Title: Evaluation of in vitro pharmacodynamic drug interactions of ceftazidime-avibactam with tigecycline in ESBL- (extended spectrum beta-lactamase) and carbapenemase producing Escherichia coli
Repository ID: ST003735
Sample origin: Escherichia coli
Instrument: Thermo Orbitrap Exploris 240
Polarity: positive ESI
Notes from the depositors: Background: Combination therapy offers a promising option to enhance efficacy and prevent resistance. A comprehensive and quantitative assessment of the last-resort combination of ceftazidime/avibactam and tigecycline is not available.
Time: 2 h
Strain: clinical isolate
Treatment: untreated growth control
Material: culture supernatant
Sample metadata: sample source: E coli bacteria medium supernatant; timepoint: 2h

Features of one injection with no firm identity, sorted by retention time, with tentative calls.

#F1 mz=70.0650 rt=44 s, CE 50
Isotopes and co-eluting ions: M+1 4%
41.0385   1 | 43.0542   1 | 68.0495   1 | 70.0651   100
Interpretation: Ion formula C4H8N+; adduct and structure open. (p = 0.99).
Fragment ions: 41.0385 C3H5+ (CH3N lost); 43.0542 C3H7+ (HCN lost); 70.0651 C4H8N+ (precursor)

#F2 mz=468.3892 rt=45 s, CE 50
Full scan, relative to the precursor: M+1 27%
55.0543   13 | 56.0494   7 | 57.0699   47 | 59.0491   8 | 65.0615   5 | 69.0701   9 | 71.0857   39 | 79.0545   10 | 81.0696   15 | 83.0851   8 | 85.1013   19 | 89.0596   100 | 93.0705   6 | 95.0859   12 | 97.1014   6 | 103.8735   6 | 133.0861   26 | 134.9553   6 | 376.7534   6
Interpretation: Ion C24H54NO7+, likely [M+NH4]+ of C24H50O7; structure open. (p = 0.76).
Fragment ions: 55.0543 C4H7+; 57.0699 C4H9+; 59.0491 C3H7O+; 69.0701 C5H9+; 71.0857 C5H11+; 79.0545 C6H7+; 81.0696 C6H9+; 83.0851 C6H11+; 85.1013 C6H13+; 93.0705 C7H9+; 95.0859 C7H11+; 97.1014 C7H13+
Ranked candidates for C24H50O7 [M+NH4]+: Hexaethylene glycol monododecyl ether, CCCCCCCCCCCCOCCOCCOCCOCCOCCOCCO (49%); other (51%)

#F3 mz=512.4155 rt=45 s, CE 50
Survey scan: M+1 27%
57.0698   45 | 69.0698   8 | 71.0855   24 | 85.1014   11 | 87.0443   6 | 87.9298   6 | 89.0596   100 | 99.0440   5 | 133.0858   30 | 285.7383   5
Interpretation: Tentatively Dodecylheptaglycol, CCCCCCCCCCCCOCCOCCOCCOCCOCCOCCOCCO or a related isomer (C26H54O8, [M+NH4]+). (p = 0.52).
Fragment ions: 57.0698 C4H9+; 69.0698 C5H9+; 71.0855 C5H11+; 85.1014 C6H13+; 87.0443 C4H7O2+; 89.0596 C4H9O2+; 99.0440 C5H7O2+; 133.0858 C6H13O3+
Ranked candidates for C26H54O8 [M+NH4]+: Dodecylheptaglycol, CCCCCCCCCCCCOCCOCCOCCOCCOCCOCCOCCO (52%); other (48%)

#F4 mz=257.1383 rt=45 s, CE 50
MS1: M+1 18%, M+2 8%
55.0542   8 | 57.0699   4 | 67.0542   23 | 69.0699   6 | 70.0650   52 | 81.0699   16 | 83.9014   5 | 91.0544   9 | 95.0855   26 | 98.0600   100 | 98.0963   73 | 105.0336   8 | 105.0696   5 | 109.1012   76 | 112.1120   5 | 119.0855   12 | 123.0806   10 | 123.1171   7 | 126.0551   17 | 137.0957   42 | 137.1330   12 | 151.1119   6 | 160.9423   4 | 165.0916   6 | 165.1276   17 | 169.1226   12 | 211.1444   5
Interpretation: Neutral losses: C6H10O5 to 95.0855. Low-mass fragments fit 169.1226 C10H17O2+, 165.1276 C11H17O+, 151.1119 C10H15O+, 137.0957 C9H13O+, 123.1171 C9H15+, 123.0806 C8H11O+, 119.0855 C9H11+, 109.1012 C8H13+, 98.0963 C6H12N+, 98.0600 C5H8NO+, 95.0855 C7H11+, 91.0544 C7H7+, 81.0699 C6H9+, 70.0650 C4H8N+, 69.0699 C5H9+, 67.0542 C5H7+, 55.0542 C4H7+. Often a marker: 70.0650 (proline immonium); isomers are possible. No confident formula. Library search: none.

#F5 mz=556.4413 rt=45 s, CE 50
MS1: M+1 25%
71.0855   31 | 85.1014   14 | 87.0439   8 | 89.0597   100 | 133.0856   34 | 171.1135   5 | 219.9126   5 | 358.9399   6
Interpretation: [M+NH4]+ of C28H58O9; probably Octaethylene glycol monododecyl ether, CCCCCCCCCCCCOCCOCCOCCOCCOCCOCCOCCOCCO or a near isomer. (p = 0.72).
Fragment ions: 71.0855 C5H11+; 85.1014 C6H13+; 87.0439 C4H7O2+; 89.0597 C4H9O2+; 133.0856 C6H13O3+
Ranked candidates for C28H58O9 [M+NH4]+: Octaethylene glycol monododecyl ether, CCCCCCCCCCCCOCCOCCOCCOCCOCCOCCOCCOCCO (72%); other (28%)

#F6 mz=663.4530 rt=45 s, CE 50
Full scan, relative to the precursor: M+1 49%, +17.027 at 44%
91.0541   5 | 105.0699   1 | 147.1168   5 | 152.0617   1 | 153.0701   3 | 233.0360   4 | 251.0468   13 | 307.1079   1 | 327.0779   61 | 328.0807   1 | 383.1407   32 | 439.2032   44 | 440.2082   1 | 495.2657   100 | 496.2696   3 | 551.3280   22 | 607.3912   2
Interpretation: Ranked ion formulas (unconfirmed): C42H64O4P+ (91% of fragment height). Top candidate: [M+H]+ of C42H63O4P. Assuming C42H64O4P+: main product ions: 551.3280 C34H48O4P+, 495.2657 C30H40O4P+, 439.2032 C26H32O4P+, 383.1407 C22H24O4P+, 327.0779 C18H16O4P+, 251.0468 C12H12O4P+, 147.1168 C11H15+, 91.0541 C7H7+. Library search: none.

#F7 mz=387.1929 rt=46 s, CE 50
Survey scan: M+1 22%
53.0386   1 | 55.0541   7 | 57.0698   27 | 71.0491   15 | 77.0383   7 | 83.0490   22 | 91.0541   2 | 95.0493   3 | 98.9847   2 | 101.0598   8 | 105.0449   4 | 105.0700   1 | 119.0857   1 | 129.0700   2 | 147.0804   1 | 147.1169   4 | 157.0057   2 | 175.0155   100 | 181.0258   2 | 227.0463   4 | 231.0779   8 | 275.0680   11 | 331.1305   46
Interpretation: Tentative composition C21H27N2O5+.

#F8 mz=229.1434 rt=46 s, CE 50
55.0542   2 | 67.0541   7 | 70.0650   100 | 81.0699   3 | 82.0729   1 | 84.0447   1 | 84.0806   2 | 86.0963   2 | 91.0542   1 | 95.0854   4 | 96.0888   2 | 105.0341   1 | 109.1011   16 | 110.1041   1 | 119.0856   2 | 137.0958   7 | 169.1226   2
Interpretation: Low-mass fragments fit 137.0958 C9H13O+, 109.1011 C8H13+, 70.0650 C4H8N+, 67.0541 C5H7+. Often a marker: 70.0650 (proline immonium); isomers are possible. No confident formula. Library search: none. The spectrum may be mixed.

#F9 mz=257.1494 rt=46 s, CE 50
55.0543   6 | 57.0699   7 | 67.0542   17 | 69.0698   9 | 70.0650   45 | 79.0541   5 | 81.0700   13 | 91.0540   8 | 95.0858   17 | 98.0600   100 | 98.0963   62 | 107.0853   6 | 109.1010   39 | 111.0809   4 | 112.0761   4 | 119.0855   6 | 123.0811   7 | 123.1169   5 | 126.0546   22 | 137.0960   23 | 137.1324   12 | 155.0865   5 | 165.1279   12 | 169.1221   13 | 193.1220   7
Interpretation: Tentative composition C12H21N2O4+. (p = 0.58) The spectrum may be mixed.
Fragment ions: 55.0543 C4H7+; 57.0699 C4H9+; 67.0542 C5H7+; 69.0698 C5H9+; 70.0650 C4H8N+; 79.0541 C6H7+; 81.0700 C6H9+; 91.0540 C7H7+; 95.0858 C7H11+; 98.0600 C5H8NO+; 98.0963 C6H12N+; 107.0853 C8H11+; 109.1010 C8H13+; 111.0809 C7H11O+; 112.0761 C6H10NO+; 119.0855 C9H11+; 123.0811 C8H11O+; 123.1169 C9H15+; 126.0546 C6H8NO2+; 137.0960 C9H13O+; 137.1324 C10H17+; 165.1279 C11H17O+ (CH4N2O3 lost); 169.1221 C10H17O2+ (C2H4N2O2 lost)

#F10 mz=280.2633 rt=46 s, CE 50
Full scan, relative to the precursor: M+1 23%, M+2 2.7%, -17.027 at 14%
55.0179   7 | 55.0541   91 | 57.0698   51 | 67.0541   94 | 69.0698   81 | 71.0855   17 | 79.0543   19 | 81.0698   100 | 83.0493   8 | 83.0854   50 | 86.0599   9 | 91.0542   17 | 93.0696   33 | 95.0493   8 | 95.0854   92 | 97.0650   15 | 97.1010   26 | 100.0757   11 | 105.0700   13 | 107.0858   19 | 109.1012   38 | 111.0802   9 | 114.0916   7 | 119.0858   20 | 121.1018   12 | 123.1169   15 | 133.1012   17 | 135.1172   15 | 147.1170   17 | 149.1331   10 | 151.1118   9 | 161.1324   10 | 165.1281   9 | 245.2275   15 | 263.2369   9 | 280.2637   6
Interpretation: A weak lead: FA 18:2 amide, C18H33NO, [M+H]+. (p = 0.65).
Fragment ions: 55.0179 C3H3O+; 55.0541 C4H7+; 57.0698 C4H9+; 67.0541 C5H7+; 69.0698 C5H9+; 71.0855 C5H11+; 79.0543 C6H7+; 81.0698 C6H9+; 83.0493 C5H7O+; 83.0854 C6H11+; 86.0599 C4H8NO+; 91.0542 C7H7+; 93.0696 C7H9+; 95.0493 C6H7O+; 95.0854 C7H11+; 97.0650 C6H9O+; 97.1010 C7H13+; 100.0757 C5H10NO+; 105.0700 C8H9+; 107.0858 C8H11+; 109.1012 C8H13+; 111.0802 C7H11O+; 114.0916 C6H12NO+; 119.0858 C9H11+; 121.1018 C9H13+; 123.1169 C9H15+; 133.1012 C10H13+; 135.1172 C10H15+; 147.1170 C11H15+; 149.1331 C11H17+; 151.1118 C10H15O+; 165.1281 C11H17O+; 263.2369 C18H31O+ (NH3 lost); 280.2637 C18H34NO+ (precursor)

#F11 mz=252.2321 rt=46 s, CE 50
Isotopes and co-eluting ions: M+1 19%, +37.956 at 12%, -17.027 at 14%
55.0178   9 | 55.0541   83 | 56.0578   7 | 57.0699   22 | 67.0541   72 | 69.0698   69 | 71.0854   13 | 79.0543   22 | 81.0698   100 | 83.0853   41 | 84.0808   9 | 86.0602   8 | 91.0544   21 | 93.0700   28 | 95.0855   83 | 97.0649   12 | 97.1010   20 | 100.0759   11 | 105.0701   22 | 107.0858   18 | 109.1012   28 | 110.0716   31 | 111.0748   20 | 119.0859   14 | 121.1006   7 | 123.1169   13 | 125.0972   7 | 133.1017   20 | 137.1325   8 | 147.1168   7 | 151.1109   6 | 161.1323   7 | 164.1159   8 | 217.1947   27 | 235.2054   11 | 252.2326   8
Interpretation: A weak lead: FA 16:2 amide, C16H29NO, [M+H]+. (p = 0.52).
Fragment ions: 55.0178 C3H3O+; 55.0541 C4H7+; 57.0699 C4H9+; 67.0541 C5H7+; 69.0698 C5H9+; 71.0854 C5H11+; 79.0543 C6H7+; 81.0698 C6H9+; 83.0853 C6H11+; 84.0808 C5H10N+; 86.0602 C4H8NO+; 91.0544 C7H7+; 93.0700 C7H9+; 95.0855 C7H11+; 97.0649 C6H9O+; 97.1010 C7H13+; 100.0759 C5H10NO+; 105.0701 C8H9+; 107.0858 C8H11+; 109.1012 C8H13+; 119.0859 C9H11+; 121.1006 C9H13+; 123.1169 C9H15+; 133.1017 C10H13+; 137.1325 C10H17+; 151.1109 C10H15O+; 217.1947 C16H25+ (H2O + NH3 lost); 235.2054 C16H27O+ (NH3 lost); 252.2326 C16H30NO+ (precursor)

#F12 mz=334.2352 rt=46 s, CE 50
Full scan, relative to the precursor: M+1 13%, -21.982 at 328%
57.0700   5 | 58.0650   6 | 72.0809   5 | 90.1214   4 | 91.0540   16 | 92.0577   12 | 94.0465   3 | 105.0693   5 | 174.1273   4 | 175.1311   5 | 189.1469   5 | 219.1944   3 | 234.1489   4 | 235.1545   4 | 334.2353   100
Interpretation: Tentative composition C18H33NNaO3+. (p = 0.53).
Fragment ions: 57.0700 C4H9+; 58.0650 C3H8N+; 72.0809 C4H10N+; 91.0540 C7H7+; 105.0693 C8H9+; 174.1273 C12H16N+; 219.1944 C12H27O3+; 334.2353 C18H33NNaO3+ (precursor)

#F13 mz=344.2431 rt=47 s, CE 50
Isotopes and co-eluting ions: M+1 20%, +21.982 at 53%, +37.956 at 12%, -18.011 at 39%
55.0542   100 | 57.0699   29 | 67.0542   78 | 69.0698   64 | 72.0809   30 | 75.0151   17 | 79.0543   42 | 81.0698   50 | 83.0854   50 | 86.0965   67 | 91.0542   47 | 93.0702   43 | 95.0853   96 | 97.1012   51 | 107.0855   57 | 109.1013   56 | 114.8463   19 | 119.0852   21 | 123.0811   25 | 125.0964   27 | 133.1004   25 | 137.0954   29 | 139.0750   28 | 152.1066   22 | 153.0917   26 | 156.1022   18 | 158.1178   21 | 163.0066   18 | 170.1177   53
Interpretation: Ion C18H34NO5+, likely [M+H]+ of C18H33NO5; structure open. (p = 0.81).
Fragment ions: 55.0542 C4H7+; 57.0699 C4H9+; 67.0542 C5H7+; 69.0698 C5H9+; 72.0809 C4H10N+; 79.0543 C6H7+; 81.0698 C6H9+; 83.0854 C6H11+; 86.0965 C5H12N+; 91.0542 C7H7+; 93.0702 C7H9+; 95.0853 C7H11+; 97.1012 C7H13+; 107.0855 C8H11+; 109.1013 C8H13+; 119.0852 C9H11+; 123.0811 C8H11O+; 125.0964 C8H13O+; 133.1004 C10H13+; 137.0954 C9H13O+; 139.0750 C8H11O2+; 152.1066 C9H14NO+; 153.0917 C9H13O2+; 156.1022 C8H14NO2+; 158.1178 C8H16NO2+; 170.1177 C9H16NO2+

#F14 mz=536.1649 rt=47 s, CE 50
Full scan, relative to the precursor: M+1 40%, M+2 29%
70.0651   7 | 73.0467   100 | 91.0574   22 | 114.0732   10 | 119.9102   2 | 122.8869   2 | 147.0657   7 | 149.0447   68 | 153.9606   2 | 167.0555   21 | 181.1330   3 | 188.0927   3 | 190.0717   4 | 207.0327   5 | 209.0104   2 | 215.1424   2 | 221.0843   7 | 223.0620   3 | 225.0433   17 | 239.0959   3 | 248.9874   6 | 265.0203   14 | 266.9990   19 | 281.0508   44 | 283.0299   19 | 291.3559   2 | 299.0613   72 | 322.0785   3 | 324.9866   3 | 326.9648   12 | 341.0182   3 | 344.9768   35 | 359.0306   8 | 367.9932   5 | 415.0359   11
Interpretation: Low-mass fragments fit 149.0447 C5H9O5+, 70.0651 C4H8N+. No confident formula. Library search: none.

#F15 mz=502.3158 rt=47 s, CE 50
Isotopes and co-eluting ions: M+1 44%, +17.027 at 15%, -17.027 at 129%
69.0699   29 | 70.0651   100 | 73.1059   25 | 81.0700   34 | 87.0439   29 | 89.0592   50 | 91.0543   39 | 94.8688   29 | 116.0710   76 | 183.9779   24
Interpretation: Ion formula C29H44NO6+; adduct and structure open. This scan alone may not settle the call. (p = 0.93).
Fragment ions: 69.0699 C5H9+; 81.0700 C6H9+; 87.0439 C4H7O2+; 91.0543 C7H7+

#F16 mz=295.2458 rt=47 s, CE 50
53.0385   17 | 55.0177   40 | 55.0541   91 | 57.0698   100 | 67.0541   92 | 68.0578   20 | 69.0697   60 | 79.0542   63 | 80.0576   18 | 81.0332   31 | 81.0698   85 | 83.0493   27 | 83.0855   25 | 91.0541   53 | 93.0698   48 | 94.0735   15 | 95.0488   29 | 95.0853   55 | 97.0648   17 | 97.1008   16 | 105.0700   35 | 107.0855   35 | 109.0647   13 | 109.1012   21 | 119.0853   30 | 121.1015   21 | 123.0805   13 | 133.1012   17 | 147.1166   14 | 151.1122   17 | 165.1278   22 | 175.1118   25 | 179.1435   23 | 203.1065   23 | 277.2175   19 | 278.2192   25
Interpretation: Tentative composition C18H32NO2+. What was isolated is the M+1 isotope of that ion. (p = 0.83)
